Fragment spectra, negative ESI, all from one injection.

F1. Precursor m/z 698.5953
355.3220 3
652.5892 100 C40H78NO5- loss of CH2O2
Annotation: Ion formula probably C41H80NO7-. tR 1170 s. Collision energy 21.5.

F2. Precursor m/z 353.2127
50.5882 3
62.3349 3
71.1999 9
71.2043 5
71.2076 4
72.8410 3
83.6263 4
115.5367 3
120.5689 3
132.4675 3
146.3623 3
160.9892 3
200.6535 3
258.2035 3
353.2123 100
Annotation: Ion formula probably C23H29O3-. A better scan would help confirm this. tR 1183 s. Collision energy 21.5.

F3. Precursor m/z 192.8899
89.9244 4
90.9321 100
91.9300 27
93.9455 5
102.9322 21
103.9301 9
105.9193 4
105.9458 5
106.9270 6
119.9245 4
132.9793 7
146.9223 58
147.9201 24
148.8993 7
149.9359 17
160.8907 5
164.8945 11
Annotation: Reads as inorganic or metal-containing ion. The spectrum may be mixed. tR 1188 s. Collision energy 21.5.

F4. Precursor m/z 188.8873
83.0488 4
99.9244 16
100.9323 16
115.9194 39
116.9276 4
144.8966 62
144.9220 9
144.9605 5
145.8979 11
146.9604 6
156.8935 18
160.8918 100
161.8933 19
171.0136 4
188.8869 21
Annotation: Reads as inorganic or metal-containing ion. tR 1202 s. Collision energy 21.5.

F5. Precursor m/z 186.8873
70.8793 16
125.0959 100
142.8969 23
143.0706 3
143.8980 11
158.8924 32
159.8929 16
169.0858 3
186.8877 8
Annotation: Reads as inorganic or metal-containing ion. The spectrum may be mixed. tR 1204 s. Collision energy 21.5.

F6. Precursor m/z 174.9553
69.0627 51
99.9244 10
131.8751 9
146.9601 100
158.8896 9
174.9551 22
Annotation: Reads as inorganic or metal-containing ion. A better scan would help confirm this. tR 1213 s. Collision energy 21.5.

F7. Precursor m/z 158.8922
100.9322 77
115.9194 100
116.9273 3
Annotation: Reads as inorganic or metal-containing ion. The spectrum may be mixed. tR 1217 s. Collision energy 21.5.

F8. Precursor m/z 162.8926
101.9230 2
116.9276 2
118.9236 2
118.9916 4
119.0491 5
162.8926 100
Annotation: Reads as inorganic or metal-containing ion. A better scan would help confirm this. tR 1243 s. Collision energy 21.5.

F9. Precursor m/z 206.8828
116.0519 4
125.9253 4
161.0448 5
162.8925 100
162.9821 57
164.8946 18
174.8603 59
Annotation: Reads as inorganic or metal-containing ion. The spectrum may be mixed. tR 1248 s. Collision energy 21.5.

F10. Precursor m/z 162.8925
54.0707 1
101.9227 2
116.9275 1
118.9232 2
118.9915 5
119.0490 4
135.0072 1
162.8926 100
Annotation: Reads as inorganic or metal-containing ion. A better scan would help confirm this. tR 1265 s. Collision energy 21.5.

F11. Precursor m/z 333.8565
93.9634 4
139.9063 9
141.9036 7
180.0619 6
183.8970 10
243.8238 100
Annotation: Reads as inorganic or metal-containing ion. tR 1303 s. Collision energy 21.5.

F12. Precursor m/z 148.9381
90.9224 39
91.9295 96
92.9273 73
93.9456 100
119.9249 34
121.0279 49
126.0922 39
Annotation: Reads as inorganic or metal-containing ion. The spectrum may be mixed. tR 1330 s. Collision energy 21.5.

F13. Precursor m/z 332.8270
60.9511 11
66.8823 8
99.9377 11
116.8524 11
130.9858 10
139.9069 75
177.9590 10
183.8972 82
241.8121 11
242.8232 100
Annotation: Reads as inorganic or metal-containing ion. tR 1382 s. Collision energy 21.5.

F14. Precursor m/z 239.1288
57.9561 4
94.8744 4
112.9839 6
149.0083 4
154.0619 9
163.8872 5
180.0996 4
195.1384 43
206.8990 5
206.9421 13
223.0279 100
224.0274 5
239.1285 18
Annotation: Ion formula probably C13H19O4-. The call may need more than this one scan. The spectrum may be mixed. tR 1390 s. Collision energy 21.5.

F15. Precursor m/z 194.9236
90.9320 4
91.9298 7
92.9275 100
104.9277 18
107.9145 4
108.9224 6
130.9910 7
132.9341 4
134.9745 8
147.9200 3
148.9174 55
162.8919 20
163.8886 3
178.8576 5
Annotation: Reads as inorganic or metal-containing ion. tR 1400 s. Collision energy 21.5.

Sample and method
Organism: Solanum lycopersicum
Mass spectrometer: Thermo Q Exactive Plus Orbitrap
Method: C30 reversed phase, negative mode
Extract: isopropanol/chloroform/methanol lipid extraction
Treatment: hypoxia (48 h waterlogging)
Material: roots
Strain: Moneymaker
This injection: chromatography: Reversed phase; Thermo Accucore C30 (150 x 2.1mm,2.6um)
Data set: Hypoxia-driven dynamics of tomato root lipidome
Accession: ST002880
